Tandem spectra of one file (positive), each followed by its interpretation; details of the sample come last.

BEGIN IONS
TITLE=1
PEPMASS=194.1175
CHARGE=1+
58.0656 20 C3H8N+ loss of C8H8O2
84.9598 9
107.0493 4 C7H7O+ loss of C4H9NO
135.0441 64 C8H7O2+ loss of C3H9N
136.0474 2
189.0424 2
194.1177 100 C11H16NO2+ (precursor)
END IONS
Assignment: [M]+ of C11H16NO2; best candidate, uncertain: (4-carboxyphenyl)methyl-trimethylazanium, C[N+](C)(C)Cc1ccc(C(=O)O)cc1. RT = 310 s.
Candidates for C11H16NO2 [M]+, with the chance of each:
- (4-carboxyphenyl)methyl-trimethylazanium, C[N+](C)(C)Cc1ccc(C(=O)O)cc1: 0.57
- (3-carboxyphenyl)methyl-trimethylazanium, C[N+](C)(C)Cc1cccc(C(=O)O)c1: 0.06
- something else: 0.37

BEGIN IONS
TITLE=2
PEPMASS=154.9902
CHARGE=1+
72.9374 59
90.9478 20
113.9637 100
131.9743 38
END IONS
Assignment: Likely inorganic or metal-containing ion. RT = 322 s

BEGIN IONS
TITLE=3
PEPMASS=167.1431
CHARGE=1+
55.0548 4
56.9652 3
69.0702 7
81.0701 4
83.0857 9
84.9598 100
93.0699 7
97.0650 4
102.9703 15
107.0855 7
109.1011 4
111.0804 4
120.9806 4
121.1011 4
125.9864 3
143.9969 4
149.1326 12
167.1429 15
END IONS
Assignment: The ion is C11H19O+. Much of the strong signal is not assigned to this ion. RT = 323 s

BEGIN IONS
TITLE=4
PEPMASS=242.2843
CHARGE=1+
53.0187 3
57.0703 19 C4H9+ loss of C12H27N
58.9552 4
60.0534 4
62.0732 4
67.0818 4
71.0858 17 C5H11+ loss of C11H25N
76.0277 4
99.9656 4
130.1591 12 C8H20N+ loss of C8H16
242.2841 100 C16H36N+ (precursor)
END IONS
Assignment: The ion is C16H36N+. Class: Organonitrogen compounds. A better scan would help confirm this. RT = 323 s

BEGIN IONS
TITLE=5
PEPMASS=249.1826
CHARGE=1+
57.0525 5
81.0704 7 C6H9+ loss of C8H17NaO2
95.0854 6 C7H11+ loss of C7H15NaO2
135.1165 7 C10H15+ loss of C4H11NaO2
231.2087 7
249.1825 100 C14H26NaO2+ (precursor)
END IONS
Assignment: C14H26NaO2+; most likely C14H26O2 as [M+Na]+. No structure assigned. Another ion of the same compound would help confirm this. RT = 330 s

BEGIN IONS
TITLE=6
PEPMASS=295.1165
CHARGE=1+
57.0703 13 C4H9+
61.9143 6
81.0698 8 C6H9+
83.0858 14 C6H11+
90.9770 10
97.0284 7 C5H5O2+ loss of C10H14O4
99.0440 5 C5H7O2+ loss of C10H12O4
107.0855 8 C8H11+ loss of C7H8O6
123.0422 13
123.1169 5 C9H15+ loss of C6H4O6
127.0390 6 C6H7O3+ loss of C9H12O3
133.0649 100 C9H9O+ loss of C6H10O5
133.1013 6 C10H13+ loss of C5H6O6
149.1329 8 C11H17+ loss of C4H2O6
149.9132 6
165.0541 6 C9H9O3+ loss of C6H10O3
175.1113 9 C12H15O+ loss of C3H4O5
193.1223 16 C12H17O2+ loss of C3H2O4
195.0979 7
237.1107 19
249.1858 7
267.1960 7
277.1805 8
295.1178 9 C15H19O6+ (precursor)
END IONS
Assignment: Ion formula probably C15H19O6+. A better scan would help confirm this. RT = 331 s

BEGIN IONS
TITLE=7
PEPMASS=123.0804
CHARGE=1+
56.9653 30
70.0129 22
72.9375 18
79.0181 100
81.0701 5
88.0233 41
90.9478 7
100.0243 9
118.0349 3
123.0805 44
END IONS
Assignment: C8H11O+; most likely C8H10O as [M+H]+. No structure assigned. RT = 339 s

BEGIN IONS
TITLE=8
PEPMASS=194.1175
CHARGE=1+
58.0656 17 C3H8N+ loss of C8H8O2
84.9598 6
95.0493 2
107.0490 3 C7H7O+ loss of C4H9NO
135.0440 58 C8H7O2+ loss of C3H9N
136.0476 3
167.0707 3
189.0421 2
194.1176 100 C11H16NO2+ (precursor)
END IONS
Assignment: [M]+ of C11H16NO2; best candidate, uncertain: (4-carboxyphenyl)methyl-trimethylazanium, C[N+](C)(C)Cc1ccc(C(=O)O)cc1. RT = 340 s.
Candidates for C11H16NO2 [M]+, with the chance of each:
- (4-carboxyphenyl)methyl-trimethylazanium, C[N+](C)(C)Cc1ccc(C(=O)O)cc1: 0.56
- (3-carboxyphenyl)methyl-trimethylazanium, C[N+](C)(C)Cc1cccc(C(=O)O)c1: 0.06
- something else: 0.38

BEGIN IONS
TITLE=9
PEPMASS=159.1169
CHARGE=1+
75.0683 4
76.9333 5
81.0701 6 C6H9+ loss of C6H6
90.9768 26
91.0542 10 C7H7+ loss of C5H8
102.0911 5
105.0699 11 C8H9+ loss of C4H6
117.0700 29 C9H9+ loss of C3H6
117.9596 25
131.0856 48 C10H11+ loss of C2H4
135.9704 8
159.1170 100 C12H15+ (precursor)
END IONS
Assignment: C12H15+; most likely C12H16O as [M+H-H2O]+. No structure assigned. A better scan would help confirm this. RT = 345 s.
Candidates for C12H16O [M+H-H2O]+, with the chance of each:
- 1,6-dimethyl-3,4-dihydro-2H-naphthalen-1-ol, Cc1ccc2c(c1)CCCC2(C)O: 0.08
- 4,6-dimethyl-1,2,3,4-tetrahydronaphthalen-1-ol, Cc1ccc2c(c1)C(C)CCC2O: 0.08
- 2,2,4-trimethyl-1,3-dihydroinden-1-ol, Cc1cccc2c1CC(C)(C)C2O: 0.04
- 2,2,6-trimethyl-1,3-dihydroinden-1-ol, Cc1ccc2c(c1)C(O)C(C)(C)C2: 0.03
- something else: 0.77

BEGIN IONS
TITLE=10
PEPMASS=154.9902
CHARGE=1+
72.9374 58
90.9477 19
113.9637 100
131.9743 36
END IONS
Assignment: Likely inorganic or metal-containing ion. RT = 352 s

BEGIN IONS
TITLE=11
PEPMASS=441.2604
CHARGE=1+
57.0340 11 C3H5O+
60.9144 4
62.0603 4
69.0703 5 C5H9+
83.0859 5 C6H11+
98.8562 5
98.9844 40 H4O4P+
102.9686 4
123.0415 10
137.0574 5
155.0105 100 C3H8O5P+
173.0211 17 C3H10O6P+
187.2386 5
229.0465 13 C6H14O7P+
299.2585 10 C18H35O3+ loss of C2H7O5P
303.8999 5
395.2860 5
396.2790 5
END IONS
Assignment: A weak lead: LPG O-14:1, C20H41O8P, [M+H]+. RT = 355 s

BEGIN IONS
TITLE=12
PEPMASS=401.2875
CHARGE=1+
115.0367 36 C3H8NaO3+
123.0416 3
309.2404 3 C17H34NaO3+ loss of C3H8O3
383.3342 4
401.2878 100 C20H42NaO6+ (precursor)
END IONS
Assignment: C20H42NaO6+; most likely C20H42O6 as [M+Na]+. No structure assigned. RT = 361 s

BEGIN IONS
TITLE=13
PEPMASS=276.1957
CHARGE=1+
53.0381 1 C4H5+
69.0701 5 C5H9+
79.0547 2 C6H7+ loss of C11H19NO2
81.0698 2 C6H9+ loss of C11H17NO2
93.0698 5 C7H9+ loss of C10H17NO2
95.0855 2 C7H11+ loss of C10H15NO2
102.0778 2
107.0856 4 C8H11+ loss of C9H15NO2
110.0944 1
121.1010 4 C9H13+ loss of C8H13NO2
124.0393 33 C6H6NO2+ loss of C11H20
135.1163 2 C10H15+ loss of C7H11NO2
138.0550 15 C7H8NO2+ loss of C10H18
149.1330 2 C11H17+ loss of C6H9NO2
152.0707 4 C8H10NO2+ loss of C9H16
164.0702 2 C9H10NO2+ loss of C8H16
166.0862 7 C9H12NO2+ loss of C8H14
180.9522 2
192.1018 7 C11H14NO2+ loss of C6H12
206.1179 2 C12H16NO2+ loss of C5H10
276.1959 100 C17H26NO2+ (precursor)
END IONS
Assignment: C17H26NO2+; most likely C17H25NO2 as [M+H]+. No structure assigned. RT = 363 s.
Candidates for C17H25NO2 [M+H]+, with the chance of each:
- CCC1Oc2cc[nH]c(=O)c2C2C(C)CC(C)CC12C: 0.20
- CC1CC(C)C2c3c(ccn(O)c3=O)CC(C)C2(C)C1: 0.09
- something else: 0.71

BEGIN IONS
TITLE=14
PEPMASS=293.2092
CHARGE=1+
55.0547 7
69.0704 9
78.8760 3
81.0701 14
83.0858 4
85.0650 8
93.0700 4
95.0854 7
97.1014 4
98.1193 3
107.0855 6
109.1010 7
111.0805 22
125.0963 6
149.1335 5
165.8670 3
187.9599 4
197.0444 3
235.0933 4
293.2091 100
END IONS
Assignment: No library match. Formula: undetermined. Low-mass fragments fit 125.0963 C8H13O+, 111.0805 C7H11O+, 109.1010 C8H13+, 107.0855 C8H11+, 97.1014 C7H13+, 95.0854 C7H11+, 93.0700 C7H9+, 85.0650 C5H9O+, 83.0858 C6H11+, 81.0701 C6H9+, 69.0704 C5H9+, 55.0547 C4H7+. RT = 364 s

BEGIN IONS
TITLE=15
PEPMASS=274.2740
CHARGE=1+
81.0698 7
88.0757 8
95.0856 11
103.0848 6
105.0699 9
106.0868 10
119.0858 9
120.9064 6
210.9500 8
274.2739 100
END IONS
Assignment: The ion is C16H36NO2+. RT = 367 s

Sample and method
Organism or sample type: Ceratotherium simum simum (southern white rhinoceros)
MS platform: Q Exactive
Preparation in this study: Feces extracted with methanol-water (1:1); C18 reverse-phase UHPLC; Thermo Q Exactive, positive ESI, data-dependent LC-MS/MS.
Sample: extract: methanol-water (1:1); material: feces; setting: zoo; latitude and longitude as deposited: 32.88 N, 117.23 W; sex: female; health: healthy; method: C18 reverse phase, positive ESI, Q Exactive
Title: SD Zoo - Rhino fecal samples 2019
